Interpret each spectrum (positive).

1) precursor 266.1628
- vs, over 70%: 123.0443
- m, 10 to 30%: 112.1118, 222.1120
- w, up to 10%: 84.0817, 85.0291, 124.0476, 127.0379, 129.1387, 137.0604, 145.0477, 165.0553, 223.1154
Small ions: 129.1387 C7H17N2+, 112.1118 C7H14N+. Observed at 1.7 min.

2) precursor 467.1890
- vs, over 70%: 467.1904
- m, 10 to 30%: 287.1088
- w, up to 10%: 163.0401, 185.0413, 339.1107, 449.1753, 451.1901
Tentative composition C21H32NaO10+. This scan alone may not settle the call. Observed at 1.8 min.

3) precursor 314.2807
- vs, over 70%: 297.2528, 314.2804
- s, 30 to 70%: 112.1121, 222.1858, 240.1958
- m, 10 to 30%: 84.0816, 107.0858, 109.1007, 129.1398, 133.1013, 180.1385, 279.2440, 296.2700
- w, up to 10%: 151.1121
Ion C17H36N3O2+, likely [M+H]+ of C17H35N3O2; structure open. Observed at 1.8 min.

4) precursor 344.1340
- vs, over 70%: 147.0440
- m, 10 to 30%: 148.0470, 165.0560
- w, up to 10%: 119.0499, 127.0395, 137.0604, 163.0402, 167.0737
[M+NH4]+ of C15H18O8; a weak lead is Coumaroyl Hexoside, O=C(C=Cc1ccc(O)cc1)OC1OC(CO)C(O)C(O)C1O or something close to it. Class: Cinnamic acids and derivatives. Observed at 1.9 min.
Structure candidates for C15H18O8 [M+NH4]+, most likely first: 56% Coumaroyl Hexoside, O=C(C=Cc1ccc(O)cc1)OC1OC(CO)C(O)C(O)C1O; 5% O=C(C=Cc1ccccc1O)OC1OC(CO)C(O)C(O)C1O; 4% O=C(C=Cc1ccc(O)cc1)OCC1OC(O)C(O)C(O)C1O; 4% O=C(O)C=Cc1ccc(OC2OC(CO)C(O)C(O)C2O)cc1; 31% something else

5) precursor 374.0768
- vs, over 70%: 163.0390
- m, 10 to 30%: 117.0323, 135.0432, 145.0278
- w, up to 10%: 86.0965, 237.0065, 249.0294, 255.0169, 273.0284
Small ions: 86.0965 C5H12N+. Observed at 2.1 min.

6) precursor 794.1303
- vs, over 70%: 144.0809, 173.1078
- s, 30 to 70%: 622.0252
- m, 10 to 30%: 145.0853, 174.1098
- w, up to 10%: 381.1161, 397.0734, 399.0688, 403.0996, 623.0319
Small ions: 173.1078 C11H13N2+, 144.0809 C10H10N+. Observed at 2.3 min.

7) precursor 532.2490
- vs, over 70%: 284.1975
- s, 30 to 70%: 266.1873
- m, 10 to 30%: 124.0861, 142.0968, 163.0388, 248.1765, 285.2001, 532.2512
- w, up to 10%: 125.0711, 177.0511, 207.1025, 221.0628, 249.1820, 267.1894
Tentative composition C23H38N3O11+. Observed at 2.7 min.

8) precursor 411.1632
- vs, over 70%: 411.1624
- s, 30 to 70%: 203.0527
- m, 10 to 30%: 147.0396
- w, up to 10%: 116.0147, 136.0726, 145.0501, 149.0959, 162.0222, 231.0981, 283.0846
Ion C18H28NaO9+, likely [M+Na]+ of C18H28O9; structure open. This scan alone may not settle the call. Observed at 2.7 min.

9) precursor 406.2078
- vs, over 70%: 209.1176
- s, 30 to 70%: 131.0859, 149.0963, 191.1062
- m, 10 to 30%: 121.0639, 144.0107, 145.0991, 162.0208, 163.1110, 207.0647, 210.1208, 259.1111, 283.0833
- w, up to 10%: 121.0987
Peaks explained: 209.1176 C12H17O3+, 149.0963 C10H13O+, 131.0859 C10H11+. [M+NH4]+ of C18H28O9; a weak lead is 12:4+3O fatty acyl hexoside, O=C(O)CC1CCC(=O)C1CC=CCCOC1OC(CO)C(O)C(O)C1O or something close to it. Class: Fatty Acyls. Observed at 2.7 min.

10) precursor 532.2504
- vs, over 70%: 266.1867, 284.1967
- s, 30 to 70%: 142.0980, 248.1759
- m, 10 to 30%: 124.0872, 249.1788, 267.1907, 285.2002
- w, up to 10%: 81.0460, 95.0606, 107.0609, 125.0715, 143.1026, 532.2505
Peaks explained: 284.1967 C14H26N3O3+, 266.1867 C14H24N3O2+, 248.1759 C14H22N3O+, 142.0980 C6H12N3O+. Tentative composition C23H38N3O11+. Observed at 2.8 min.

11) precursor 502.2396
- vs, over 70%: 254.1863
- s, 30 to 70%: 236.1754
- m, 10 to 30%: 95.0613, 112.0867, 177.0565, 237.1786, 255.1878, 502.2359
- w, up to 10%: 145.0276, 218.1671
Main product ions: 254.1863 C13H24N3O2+, 236.1754 C13H22N3O+, 112.0867 C5H10N3+. Tentative composition C22H36N3O10+. Observed at 2.9 min.

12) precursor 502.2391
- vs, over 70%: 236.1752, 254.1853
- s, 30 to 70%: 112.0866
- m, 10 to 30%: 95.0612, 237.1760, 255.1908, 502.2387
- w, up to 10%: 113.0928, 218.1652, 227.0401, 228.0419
Main product ions: 236.1752 C13H22N3O+, 227.0401 C6H11O9+, 218.1652 C13H20N3+, 112.0866 C5H10N3+, 95.0612 C5H7N2+. Tentative composition C22H36N3O10+. Observed at 2.9 min.

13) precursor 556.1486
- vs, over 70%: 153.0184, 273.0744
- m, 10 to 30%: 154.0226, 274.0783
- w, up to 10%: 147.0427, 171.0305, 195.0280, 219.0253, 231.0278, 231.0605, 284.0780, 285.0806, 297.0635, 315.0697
Peaks explained: 273.0744 C19H13S+, 195.0280 C9H7O5+, 153.0184 C7H5O4+. Tentative composition C24H30NO12S+. Observed at 2.9 min.

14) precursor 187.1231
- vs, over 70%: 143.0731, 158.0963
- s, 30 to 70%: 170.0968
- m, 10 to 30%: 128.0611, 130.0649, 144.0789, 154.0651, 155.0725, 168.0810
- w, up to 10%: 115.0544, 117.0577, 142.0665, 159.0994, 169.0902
Main product ions: 170.0968 C12H12N+, 158.0963 C11H12N+, 130.0649 C9H8N+, 115.0544 C9H7+. [M+H]+ of C12H14N2; best candidate, uncertain: Tetrahydroharman, CC1NCCc2c1[nH]c1ccccc21. Observed at 2.9 min.
Structure candidates for C12H14N2 [M+H]+, most likely first: 63% Tetrahydroharman, CC1NCCc2c1[nH]c1ccccc21; 6% 1-methyl-2,3,4,5-tetrahydro-1H-pyrido[4,3-b]indole, CC1NCCc2[nH]c3ccccc3c21; 31% something else

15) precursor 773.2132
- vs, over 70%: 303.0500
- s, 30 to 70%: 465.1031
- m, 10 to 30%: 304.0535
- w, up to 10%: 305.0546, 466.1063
[M+H]+ of C33H40O21; a weak lead is CC1OC(OCC2OC(Oc3cc(O)c4c(=O)c(OC5OC(CO)C(O)C(O)C5O)c(-c5ccc(O)c(O)c5)oc4c3)C(O)C(O)C2O)C(O)C(O)C1O or something close to it. Class: Flavonoids. Observed at 3.1 min.

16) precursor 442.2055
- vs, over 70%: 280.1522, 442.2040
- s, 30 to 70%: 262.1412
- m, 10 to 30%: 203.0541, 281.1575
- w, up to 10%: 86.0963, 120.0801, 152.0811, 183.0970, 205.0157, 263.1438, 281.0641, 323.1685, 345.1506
Main product ions: 280.1522 C13H23NNaO4+, 262.1412 C13H21NNaO3+. Ion C19H33NNaO9+, likely [M+Na]+ of C19H33NO9; structure open. Observed at 3.5 min.

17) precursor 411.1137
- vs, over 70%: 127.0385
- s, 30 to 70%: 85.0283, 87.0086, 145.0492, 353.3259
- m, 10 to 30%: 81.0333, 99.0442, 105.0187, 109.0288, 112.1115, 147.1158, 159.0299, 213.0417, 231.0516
Neutral losses: C12H20O10 to 87.0086. Small ions: 109.0288 C6H5O2+, 105.0187 C3H5O4+, 99.0442 C5H7O2+, 85.0283 C4H5O2+, 81.0333 C5H5O+. Observed at 3.6 min.

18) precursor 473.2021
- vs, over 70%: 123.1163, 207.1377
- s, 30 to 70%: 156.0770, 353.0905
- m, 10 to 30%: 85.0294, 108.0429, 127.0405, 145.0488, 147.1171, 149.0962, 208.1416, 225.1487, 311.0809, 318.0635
Composition C22H33O11+; not identified further. This scan alone may not settle the call. Observed at 3.6 min.

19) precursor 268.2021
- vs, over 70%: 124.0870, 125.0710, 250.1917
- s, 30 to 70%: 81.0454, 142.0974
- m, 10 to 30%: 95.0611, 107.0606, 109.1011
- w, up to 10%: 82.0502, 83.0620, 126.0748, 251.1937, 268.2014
Peaks explained: 250.1917 C14H24N3O+, 125.0710 C6H9N2O+, 124.0870 C6H10N3+. [M+H]+ of C14H25N3O2; best candidate, uncertain: CCCCCCCC(=O)NC(CO)Cc1cnc[nH]1. Class: Fatty Acyls. Observed at 3.7 min.
Structure candidates for C14H25N3O2 [M+H]+, most likely first: 64% CCCCCCCC(=O)NC(CO)Cc1cnc[nH]1; 36% something else

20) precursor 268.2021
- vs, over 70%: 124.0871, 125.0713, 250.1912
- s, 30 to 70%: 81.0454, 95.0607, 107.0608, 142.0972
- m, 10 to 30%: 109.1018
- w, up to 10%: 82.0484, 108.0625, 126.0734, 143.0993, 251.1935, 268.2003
[M+H]+ of C14H25N3O2; best candidate, uncertain: CCCCCCCC(=O)NC(CO)Cc1cnc[nH]1. Class: Fatty Acyls. Observed at 3.7 min.
Structure candidates for C14H25N3O2 [M+H]+, most likely first: 64% CCCCCCCC(=O)NC(CO)Cc1cnc[nH]1; 36% something else

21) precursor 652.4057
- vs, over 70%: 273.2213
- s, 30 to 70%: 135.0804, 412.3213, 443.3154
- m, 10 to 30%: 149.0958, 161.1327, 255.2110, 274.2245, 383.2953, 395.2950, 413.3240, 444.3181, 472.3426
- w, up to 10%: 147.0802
Tentative composition C35H58NO10+. Observed at 3.8 min.

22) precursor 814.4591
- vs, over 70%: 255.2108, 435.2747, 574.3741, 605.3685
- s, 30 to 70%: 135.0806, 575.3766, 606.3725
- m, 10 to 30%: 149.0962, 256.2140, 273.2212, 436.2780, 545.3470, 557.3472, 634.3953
Neutral losses: C6H12O6 to 634.3953. Small ions: 149.0962 C10H13O+, 135.0806 C9H11O+. Observed at 3.8 min.

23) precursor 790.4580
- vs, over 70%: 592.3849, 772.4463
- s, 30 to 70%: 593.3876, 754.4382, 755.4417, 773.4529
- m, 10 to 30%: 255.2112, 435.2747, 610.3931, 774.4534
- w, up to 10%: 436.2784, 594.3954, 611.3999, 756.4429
Neutral losses: H2O to 772.4463, 2 H2O to 754.4382, C6H12O6 to 610.3931. Observed at 3.8 min.

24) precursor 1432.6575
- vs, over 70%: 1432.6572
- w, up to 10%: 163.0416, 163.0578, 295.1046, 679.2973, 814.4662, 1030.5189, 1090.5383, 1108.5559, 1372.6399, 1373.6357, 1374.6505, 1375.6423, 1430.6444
Neutral losses: C2H4O2 to 1372.6399. Observed at 3.9 min.

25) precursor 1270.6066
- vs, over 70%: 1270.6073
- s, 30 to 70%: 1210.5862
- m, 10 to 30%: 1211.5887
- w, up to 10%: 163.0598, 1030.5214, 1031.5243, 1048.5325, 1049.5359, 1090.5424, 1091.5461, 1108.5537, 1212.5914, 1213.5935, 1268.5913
Ion C58H96NO29+, likely [M+H]+ of C58H95NO29; structure open. Class: Steroids and steroid derivatives. Observed at 3.9 min.
Structure candidates for C58H95NO29 [M+H]+, most likely first: 47% Esculeoside A, CC(=O)OC1CC(COC2OC(CO)C(O)C(O)C2O)CNC12OC1CC3C4CCC5CC(OC6OC(CO)C(OC7OC(CO)C(O)C(OC8OCC(O)C(O)C8O)C7OC7OC(CO)C(O)C(O)C7O)C(O)C6O)CCC5(C)C4CCC3(C)C1C2C; 9% CC(=O)OC1C(OC2OC(CO)C(O)C(O)C2O)C(C)CNC12OC1CC3C4CCC5CC(OC6OC(CO)C(OC7OC(CO)C(O)C(OC8OCC(O)C(O)C8O)C7OC7OC(CO)C(O)C(O)C7O)C(O)C6O)CCC5(C)C4CCC3(C)C1C2C; 9% CC(=O)OC1CC(COC2OC(CO)C(O)C(O)C2O)CNC12OC1CC3C4CCC5CC(OC6OC(CO)C(OC7OC(CO)C(OC8OCC(O)C(O)C8O)C(O)C7OC7OC(CO)C(O)C(O)C7O)C(O)C6O)CCC5(C)C4CCC3(C)C1C2C; 6% CC(=O)OC1CC(COC2OC(CO)C(O)C(O)C2O)CNC12OC1CC3C4CCC5CC(OC6OC(CO)C(OC7OC(CO)C(O)C(O)C7OC7OC(CO)C(O)C(OC8OCC(O)C(O)C8O)C7O)C(O)C6O)CCC5(C)C4CCC3(C)C1C2C; 29% something else

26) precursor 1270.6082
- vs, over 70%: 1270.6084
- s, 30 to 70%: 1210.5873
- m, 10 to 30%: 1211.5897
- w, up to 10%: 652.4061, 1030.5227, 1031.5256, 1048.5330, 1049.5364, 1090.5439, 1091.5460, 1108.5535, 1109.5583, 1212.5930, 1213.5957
Ion C58H96NO29+, likely [M+H]+ of C58H95NO29; structure open. Class: Steroids and steroid derivatives. Observed at 4.0 min.
Structure candidates for C58H95NO29 [M+H]+, most likely first: 47% Esculeoside A, CC(=O)OC1CC(COC2OC(CO)C(O)C(O)C2O)CNC12OC1CC3C4CCC5CC(OC6OC(CO)C(OC7OC(CO)C(O)C(OC8OCC(O)C(O)C8O)C7OC7OC(CO)C(O)C(O)C7O)C(O)C6O)CCC5(C)C4CCC3(C)C1C2C; 9% CC(=O)OC1C(OC2OC(CO)C(O)C(O)C2O)C(C)CNC12OC1CC3C4CCC5CC(OC6OC(CO)C(OC7OC(CO)C(O)C(OC8OCC(O)C(O)C8O)C7OC7OC(CO)C(O)C(O)C7O)C(O)C6O)CCC5(C)C4CCC3(C)C1C2C; 9% CC(=O)OC1CC(COC2OC(CO)C(O)C(O)C2O)CNC12OC1CC3C4CCC5CC(OC6OC(CO)C(OC7OC(CO)C(OC8OCC(O)C(O)C8O)C(O)C7OC7OC(CO)C(O)C(O)C7O)C(O)C6O)CCC5(C)C4CCC3(C)C1C2C; 6% CC(=O)OC1CC(COC2OC(CO)C(O)C(O)C2O)CNC12OC1CC3C4CCC5CC(OC6OC(CO)C(OC7OC(CO)C(O)C(O)C7OC7OC(CO)C(O)C(OC8OCC(O)C(O)C8O)C7O)C(O)C6O)CCC5(C)C4CCC3(C)C1C2C; 29% something else

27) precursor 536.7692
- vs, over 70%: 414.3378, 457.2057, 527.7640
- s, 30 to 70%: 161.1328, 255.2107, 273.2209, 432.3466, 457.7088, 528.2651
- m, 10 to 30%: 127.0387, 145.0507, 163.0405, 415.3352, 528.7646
Small ions: 161.1328 C12H17+, 145.0507 C7H5N4+, 127.0387 C6H7O3+. Observed at 4.0 min.

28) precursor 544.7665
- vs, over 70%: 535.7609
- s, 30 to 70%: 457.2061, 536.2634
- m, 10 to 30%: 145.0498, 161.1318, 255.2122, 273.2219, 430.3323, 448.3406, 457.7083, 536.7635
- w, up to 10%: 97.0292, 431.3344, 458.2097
Small ions: 145.0498 C6H9O4+. Observed at 4.1 min.

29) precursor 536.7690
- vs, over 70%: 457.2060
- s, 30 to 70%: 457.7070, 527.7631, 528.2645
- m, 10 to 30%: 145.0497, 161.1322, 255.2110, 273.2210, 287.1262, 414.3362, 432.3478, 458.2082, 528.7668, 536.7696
Small ions: 161.1322 C12H17+, 145.0497 C6H9O4+. Observed at 4.1 min.

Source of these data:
Organism or sample type: Solanum lycopersicum
Acquired on: maXis
Setting: Grocery Store
Treatment: fresh
Time: day 0
Method: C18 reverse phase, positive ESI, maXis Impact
Strain: cherry tomato
Material: tomato fruit
Organic: yes
Extract: ethanol-water (19:1)
Title: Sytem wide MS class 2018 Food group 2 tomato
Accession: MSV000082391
